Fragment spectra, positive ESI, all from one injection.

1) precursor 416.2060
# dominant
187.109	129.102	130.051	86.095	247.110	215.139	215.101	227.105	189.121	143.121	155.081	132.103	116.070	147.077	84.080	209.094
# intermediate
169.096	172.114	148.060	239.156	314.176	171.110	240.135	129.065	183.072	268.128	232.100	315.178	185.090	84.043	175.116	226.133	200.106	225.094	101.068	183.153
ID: Small ions: 84.080 C5H10N+. Possible markers: 84.080 (lysine or pipecolate immonium). RT 78 s.

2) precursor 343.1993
# dominant
187.108 [C8H15N2O3+]	116.071 [C5H10NO2+]	102.055 [C4H8NO2+]	227.103 [C10H15N2O4+]	155.081 [C7H11N2O2+]	86.097 [C5H12N+]	201.124 [C9H17N2O3+]	127.087 [C6H11N2O+]	244.128 [C10H18N3O4+ (C5H9NO lost)]
# intermediate
129.103	84.044 [C4H6NO+]	84.082 [C5H10N+]	110.071 [C5H8N3+]	188.109	229.119 [C10H17N2O4+]	181.095	167.084	158.094	185.164	225.101 [C14H13N2O+]	147.112 [C6H15N2O2+]	139.085	156.100	209.093 [C10H13N2O3+]	215.142	173.091 [C7H13N2O3+]	128.099
# minor
86.060 [C4H8NO+]	120.081 [C8H10N+]	115.087 [C5H11N2O+]	228.108	242.075	87.055 [C3H7N2O+]	143.117 [C7H15N2O+]	247.164 [C11H23N2O4+ (C4H4N2O lost)]	168.084
ID: C15H27N4O5+; most likely C15H26N4O5 as [M+H]+. No structure assigned. (p = 0.74). RT 80 s.

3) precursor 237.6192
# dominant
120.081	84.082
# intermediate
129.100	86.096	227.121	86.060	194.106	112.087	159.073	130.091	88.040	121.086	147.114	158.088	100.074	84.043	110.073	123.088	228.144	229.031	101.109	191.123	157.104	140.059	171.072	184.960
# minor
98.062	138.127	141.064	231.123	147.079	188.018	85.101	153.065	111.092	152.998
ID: Unknown. RT 84 s.

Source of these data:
Instrument: maXis
Study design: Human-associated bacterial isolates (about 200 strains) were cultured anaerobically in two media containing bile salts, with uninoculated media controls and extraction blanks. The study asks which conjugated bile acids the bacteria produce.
Strain: Propionibacterium acnes HL036PA2
Run type: medium control
Time: 72 h anaerobic incubation
Medium: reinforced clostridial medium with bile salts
Extract: methanol
Method: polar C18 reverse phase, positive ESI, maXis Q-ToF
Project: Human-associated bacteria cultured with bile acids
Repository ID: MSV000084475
